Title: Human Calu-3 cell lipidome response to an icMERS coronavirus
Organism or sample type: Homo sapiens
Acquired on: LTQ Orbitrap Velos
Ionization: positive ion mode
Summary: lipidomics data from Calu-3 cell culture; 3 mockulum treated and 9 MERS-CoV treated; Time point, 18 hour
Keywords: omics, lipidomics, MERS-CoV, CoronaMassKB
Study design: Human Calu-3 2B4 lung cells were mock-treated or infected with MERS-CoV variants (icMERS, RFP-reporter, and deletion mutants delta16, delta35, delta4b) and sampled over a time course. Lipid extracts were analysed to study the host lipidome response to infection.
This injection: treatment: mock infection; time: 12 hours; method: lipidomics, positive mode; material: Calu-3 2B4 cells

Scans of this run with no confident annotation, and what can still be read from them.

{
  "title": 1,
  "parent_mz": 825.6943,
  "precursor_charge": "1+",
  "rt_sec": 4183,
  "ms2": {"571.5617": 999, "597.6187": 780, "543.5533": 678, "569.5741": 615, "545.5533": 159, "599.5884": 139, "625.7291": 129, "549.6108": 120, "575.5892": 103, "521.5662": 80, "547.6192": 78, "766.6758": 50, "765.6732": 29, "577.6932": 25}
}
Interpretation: Ion formula probably C51H94NaO6+. This scan alone may not settle the call.

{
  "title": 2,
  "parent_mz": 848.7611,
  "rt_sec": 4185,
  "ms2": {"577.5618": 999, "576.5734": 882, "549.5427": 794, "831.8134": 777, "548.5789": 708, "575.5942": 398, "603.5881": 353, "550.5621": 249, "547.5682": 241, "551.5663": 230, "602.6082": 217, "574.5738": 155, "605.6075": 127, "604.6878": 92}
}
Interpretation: Ion formula probably C53H100NO6+. What was isolated is the M+2 isotope of that ion.

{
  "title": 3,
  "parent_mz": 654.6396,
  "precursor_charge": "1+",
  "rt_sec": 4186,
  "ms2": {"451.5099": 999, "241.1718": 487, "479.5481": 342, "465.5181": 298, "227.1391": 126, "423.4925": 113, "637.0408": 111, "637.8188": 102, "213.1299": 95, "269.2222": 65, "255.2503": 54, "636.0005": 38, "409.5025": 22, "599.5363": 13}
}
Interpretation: Ion formula probably C41H84NO4+. Much of the strong signal is not assigned to this ion.

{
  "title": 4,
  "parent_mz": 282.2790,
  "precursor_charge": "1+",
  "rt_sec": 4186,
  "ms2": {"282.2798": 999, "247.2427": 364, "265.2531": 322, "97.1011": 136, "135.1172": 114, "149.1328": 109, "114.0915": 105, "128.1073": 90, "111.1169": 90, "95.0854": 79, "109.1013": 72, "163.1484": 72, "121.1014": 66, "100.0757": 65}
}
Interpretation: A weak lead: FA 18:1 amide, C18H35NO, [M+H]+. Estimated probability 0.61.
Peak assignments: 282.2798 C18H36NO+ precursor | 265.2531 C18H33O+ (NH3 lost) | 247.2427 C18H31+ (H2O + NH3 lost) | 149.1328 C11H17+ | 135.1172 C10H15+ | 128.1073 C7H14NO+ | 121.1014 C9H13+ | 114.0915 C6H12NO+ | 111.1169 C8H15+ | 109.1013 C8H13+ | 100.0757 C5H10NO+ | 97.1011 C7H13+ | 95.0854 C7H11+

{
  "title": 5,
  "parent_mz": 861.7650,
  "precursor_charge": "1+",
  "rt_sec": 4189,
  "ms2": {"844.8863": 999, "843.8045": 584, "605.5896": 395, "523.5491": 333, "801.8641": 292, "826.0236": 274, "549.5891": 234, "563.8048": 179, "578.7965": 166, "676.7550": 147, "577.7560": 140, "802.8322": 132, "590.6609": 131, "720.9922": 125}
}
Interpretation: Ion formula probably C53H101N2O6+. This ion alone may not settle the call.

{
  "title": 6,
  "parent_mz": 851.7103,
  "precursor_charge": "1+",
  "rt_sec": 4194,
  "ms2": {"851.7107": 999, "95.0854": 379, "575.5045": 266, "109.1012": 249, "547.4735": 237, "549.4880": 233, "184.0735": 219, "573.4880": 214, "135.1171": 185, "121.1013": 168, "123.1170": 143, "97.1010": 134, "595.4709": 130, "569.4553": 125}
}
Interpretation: Small ions: 135.1171 C10H15+, 123.1170 C9H15+, 121.1013 C9H13+, 109.1012 C8H13+, 97.1010 C7H13+, 95.0854 C7H11+.

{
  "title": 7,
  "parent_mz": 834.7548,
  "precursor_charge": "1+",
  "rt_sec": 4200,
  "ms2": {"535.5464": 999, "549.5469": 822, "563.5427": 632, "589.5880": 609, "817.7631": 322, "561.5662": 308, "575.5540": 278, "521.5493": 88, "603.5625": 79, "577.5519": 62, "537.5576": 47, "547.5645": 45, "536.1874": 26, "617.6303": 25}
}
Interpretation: Ion formula probably C52H100NO6+. Estimated probability 0.70.
Peak assignments: 563.5427 C37H71O3+ | 535.5464 C36H71O2+

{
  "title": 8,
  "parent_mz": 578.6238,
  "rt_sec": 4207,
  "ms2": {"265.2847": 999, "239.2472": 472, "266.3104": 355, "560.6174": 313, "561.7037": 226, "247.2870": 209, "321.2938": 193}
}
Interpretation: Ion formula C39H80NO+; adduct and structure open. This scan alone may not settle the call.
